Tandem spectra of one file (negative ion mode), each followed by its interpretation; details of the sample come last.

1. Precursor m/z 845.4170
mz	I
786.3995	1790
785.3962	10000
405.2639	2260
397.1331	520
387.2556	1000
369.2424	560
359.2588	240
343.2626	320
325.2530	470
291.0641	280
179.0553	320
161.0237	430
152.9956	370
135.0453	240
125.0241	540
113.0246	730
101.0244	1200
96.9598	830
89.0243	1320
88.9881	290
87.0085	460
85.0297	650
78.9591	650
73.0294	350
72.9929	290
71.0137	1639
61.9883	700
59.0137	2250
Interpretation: Neutral losses: C2H4O2 to 785.3962. By mass alone: 113.0246 C5H5O3-, 101.0244 C4H5O3-, 89.0243 C3H5O3-, 85.0297 C4H5O2-, 71.0137 C3H3O2-, 59.0137 C2H3O2-. Collision energy 27.5.

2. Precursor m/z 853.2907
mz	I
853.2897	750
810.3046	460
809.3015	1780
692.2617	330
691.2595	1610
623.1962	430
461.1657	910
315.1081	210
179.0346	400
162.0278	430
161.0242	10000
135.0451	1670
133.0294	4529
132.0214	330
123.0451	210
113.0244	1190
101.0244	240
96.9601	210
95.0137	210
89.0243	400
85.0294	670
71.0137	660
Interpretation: Neutral losses: CO2 to 809.3015. By mass alone: 113.0244 C5H5O3-, 85.0294 C4H5O2-, 71.0137 C3H3O2-. Collision energy 27.5.

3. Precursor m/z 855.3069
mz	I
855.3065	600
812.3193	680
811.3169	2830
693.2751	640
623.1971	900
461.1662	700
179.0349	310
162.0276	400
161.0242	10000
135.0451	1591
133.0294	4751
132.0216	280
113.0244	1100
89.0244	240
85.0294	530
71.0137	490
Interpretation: Neutral losses: CO2 to 811.3169. By mass alone: 113.0244 C5H5O3-, 85.0294 C4H5O2-. Collision energy 27.5.

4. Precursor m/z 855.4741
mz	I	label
796.4545	1030
795.4518	5010
633.4003	460	C36H57O9-
472.3495	360
471.3471	3049
113.0244	420	C5H5O3-
101.0244	680	C4H5O3-
96.9600	370
89.0243	1040	C3H5O3-
88.9880	10000	C2HO4-
87.0089	270
85.0295	520	C4H5O2-
73.0294	270
71.0137	1090	C3H3O2-
61.9882	490
60.9930	1650	CHO3-
Interpretation: Likely formula C42H68O14 ([M+CH3COO]-, ion C44H71O16-). Collision energy 27.5.

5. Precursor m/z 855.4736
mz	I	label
819.3413	460
795.4529	1801	C42H67O14-
633.3987	780
624.2733	770
623.2701	4319
472.3500	1460
471.3472	10000
389.1237	1260
371.1132	820
341.1025	790
195.0659	950	C10H11O4-
193.0503	6260	C10H9O4-
178.0267	680
175.0398	600	C10H7O3-
165.0554	1689	C9H9O3-
161.0453	1240	C6H9O5-
160.0167	450
150.0320	1310	C8H6O3-•
149.0604	670	C9H9O2-
149.0241	440	C8H5O3-
135.0443	350
134.0373	3601	C8H6O2-•
119.0350	700	C4H7O4-
113.0243	1230	C5H5O3-
101.0243	1520	C4H5O3-
89.0245	640	C3H5O3-
85.0294	670	C4H5O2-
71.0137	1090	C3H3O2-
Interpretation: Best ion formula, uncertain: C44H71O16-. Class: Prenol lipids. Collision energy 27.5.

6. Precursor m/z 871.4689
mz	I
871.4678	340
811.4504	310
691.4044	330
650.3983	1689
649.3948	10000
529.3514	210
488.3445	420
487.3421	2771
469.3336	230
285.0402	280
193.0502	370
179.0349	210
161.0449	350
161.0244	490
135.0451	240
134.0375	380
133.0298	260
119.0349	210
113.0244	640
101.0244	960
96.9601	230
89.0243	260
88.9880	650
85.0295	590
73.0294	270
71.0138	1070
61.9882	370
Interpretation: Ion formula C44H71O17-; adduct and structure open. Collision energy 27.5.

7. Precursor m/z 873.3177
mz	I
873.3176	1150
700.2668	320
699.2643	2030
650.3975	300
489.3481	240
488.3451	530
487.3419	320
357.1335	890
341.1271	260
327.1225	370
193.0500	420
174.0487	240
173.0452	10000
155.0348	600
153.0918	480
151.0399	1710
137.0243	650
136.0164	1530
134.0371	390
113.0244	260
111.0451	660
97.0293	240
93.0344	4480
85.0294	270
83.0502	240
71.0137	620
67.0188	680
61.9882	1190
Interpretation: By mass alone: 137.0243 C7H5O3-, 111.0451 C6H7O2-, 93.0344 C6H5O-, 71.0137 C3H3O2-, 67.0188 C4H3O-. Collision energy 27.5.

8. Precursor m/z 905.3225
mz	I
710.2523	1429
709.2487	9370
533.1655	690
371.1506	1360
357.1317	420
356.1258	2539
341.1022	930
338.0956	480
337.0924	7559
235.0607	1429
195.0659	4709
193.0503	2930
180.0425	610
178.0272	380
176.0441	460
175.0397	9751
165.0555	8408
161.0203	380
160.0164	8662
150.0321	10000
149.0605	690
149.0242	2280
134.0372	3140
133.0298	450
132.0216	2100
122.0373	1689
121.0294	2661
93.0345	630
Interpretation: By mass alone: 121.0294 C7H5O2-, 93.0345 C6H5O-. Collision energy 27.5.

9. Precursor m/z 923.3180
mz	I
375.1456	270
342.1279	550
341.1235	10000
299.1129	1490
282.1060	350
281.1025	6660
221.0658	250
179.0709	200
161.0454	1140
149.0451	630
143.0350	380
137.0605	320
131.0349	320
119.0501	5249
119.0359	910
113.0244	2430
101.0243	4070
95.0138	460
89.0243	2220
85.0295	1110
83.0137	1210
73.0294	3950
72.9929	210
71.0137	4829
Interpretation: By mass alone: 119.0501 C8H7O-, 113.0244 C5H5O3-, 101.0243 C4H5O3-, 89.0243 C3H5O3-, 85.0295 C4H5O2-, 83.0137 C4H3O2-, 73.0294 C3H5O2-, 71.0137 C3H3O2-. Collision energy 27.5.

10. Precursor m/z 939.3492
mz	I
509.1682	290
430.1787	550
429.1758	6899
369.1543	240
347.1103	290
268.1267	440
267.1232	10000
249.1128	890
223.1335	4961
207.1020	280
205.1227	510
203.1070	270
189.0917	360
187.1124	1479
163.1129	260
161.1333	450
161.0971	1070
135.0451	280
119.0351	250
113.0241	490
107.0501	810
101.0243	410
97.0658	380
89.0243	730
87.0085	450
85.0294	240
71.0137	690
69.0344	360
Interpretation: By mass alone: 161.0971 C11H13O-, 107.0501 C7H7O-, 89.0243 C3H5O3-, 71.0137 C3H3O2-. Collision energy 27.5.

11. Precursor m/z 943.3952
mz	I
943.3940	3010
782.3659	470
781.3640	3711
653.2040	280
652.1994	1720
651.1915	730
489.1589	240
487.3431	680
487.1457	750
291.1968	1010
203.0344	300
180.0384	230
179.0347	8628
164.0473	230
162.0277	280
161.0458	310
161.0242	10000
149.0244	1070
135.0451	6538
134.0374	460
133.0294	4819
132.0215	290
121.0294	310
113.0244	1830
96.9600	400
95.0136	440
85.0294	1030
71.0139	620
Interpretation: By mass alone: 149.0244 C8H5O3-, 113.0244 C5H5O3-, 85.0294 C4H5O2-, 71.0139 C3H3O2-. Collision energy 27.5.

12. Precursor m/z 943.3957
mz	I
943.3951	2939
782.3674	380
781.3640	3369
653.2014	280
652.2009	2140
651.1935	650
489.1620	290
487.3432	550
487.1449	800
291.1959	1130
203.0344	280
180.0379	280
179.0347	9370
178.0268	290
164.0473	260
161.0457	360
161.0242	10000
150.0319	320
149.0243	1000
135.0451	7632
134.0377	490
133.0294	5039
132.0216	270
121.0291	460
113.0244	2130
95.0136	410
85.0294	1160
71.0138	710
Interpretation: By mass alone: 149.0243 C8H5O3-, 113.0244 C5H5O3-, 85.0294 C4H5O2-, 71.0138 C3H3O2-. Collision energy 27.5.

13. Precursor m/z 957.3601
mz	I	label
624.2011	970
623.1974	10000
461.1664	370
333.1553	870	C15H25O8-
185.1181	1250	C10H17O3-
179.0347	230
162.0276	270
161.0243	9238	C9H5O3-
147.0297	530	C5H7O5-
135.0452	1230	C8H7O2-
133.0295	2930	C8H5O2-
113.0244	1240	C5H5O3-
101.0242	240
99.0087	350
89.0244	210
85.0295	530	C4H5O2-
71.0137	740	C3H3O2-
Interpretation: Best ion formula, uncertain: C44H61O23-. Collision energy 27.5.

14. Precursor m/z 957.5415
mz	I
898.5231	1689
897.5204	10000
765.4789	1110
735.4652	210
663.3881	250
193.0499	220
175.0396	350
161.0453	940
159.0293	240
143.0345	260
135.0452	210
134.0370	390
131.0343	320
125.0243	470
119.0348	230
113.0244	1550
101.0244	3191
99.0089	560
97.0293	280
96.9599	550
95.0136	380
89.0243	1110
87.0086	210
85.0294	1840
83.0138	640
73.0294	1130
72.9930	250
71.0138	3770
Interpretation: Neutral losses: C2H4O2 to 897.5204. By mass alone: 113.0244 C5H5O3-, 101.0244 C4H5O3-, 99.0089 C4H3O3-, 89.0243 C3H5O3-, 85.0294 C4H5O2-, 83.0138 C4H3O2-, 73.0294 C3H5O2-, 71.0138 C3H3O2-. Collision energy 27.5.

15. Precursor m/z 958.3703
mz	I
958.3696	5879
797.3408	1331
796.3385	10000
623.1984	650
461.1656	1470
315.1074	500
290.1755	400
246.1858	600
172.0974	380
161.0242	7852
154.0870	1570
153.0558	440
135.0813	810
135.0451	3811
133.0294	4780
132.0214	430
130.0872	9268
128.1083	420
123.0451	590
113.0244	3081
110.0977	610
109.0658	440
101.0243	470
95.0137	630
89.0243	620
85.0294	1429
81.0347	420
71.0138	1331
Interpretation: By mass alone: 130.0872 C6H12NO2-, 123.0451 C7H7O2-, 113.0244 C5H5O3-, 110.0977 C7H12N-, 95.0137 C5H3O2-, 89.0243 C3H5O3-, 85.0294 C4H5O2-, 71.0138 C3H3O2-. Collision energy 27.5.

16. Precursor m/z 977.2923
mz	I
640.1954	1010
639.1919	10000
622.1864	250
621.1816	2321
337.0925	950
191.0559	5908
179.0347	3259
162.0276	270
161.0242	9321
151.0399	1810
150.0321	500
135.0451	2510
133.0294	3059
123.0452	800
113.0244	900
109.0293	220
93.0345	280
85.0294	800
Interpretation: By mass alone: 123.0452 C7H7O2-, 113.0244 C5H5O3-, 85.0294 C4H5O2-. Collision energy 27.5.

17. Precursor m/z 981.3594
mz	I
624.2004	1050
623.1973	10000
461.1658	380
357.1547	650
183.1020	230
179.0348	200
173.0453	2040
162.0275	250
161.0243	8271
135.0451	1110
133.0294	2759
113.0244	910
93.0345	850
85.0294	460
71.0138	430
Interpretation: By mass alone: 113.0244 C5H5O3-, 93.0345 C6H5O-. Collision energy 27.5.

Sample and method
Species named by the depositors: Osmanthus fragrans
Instrument: Q Exactive
Title: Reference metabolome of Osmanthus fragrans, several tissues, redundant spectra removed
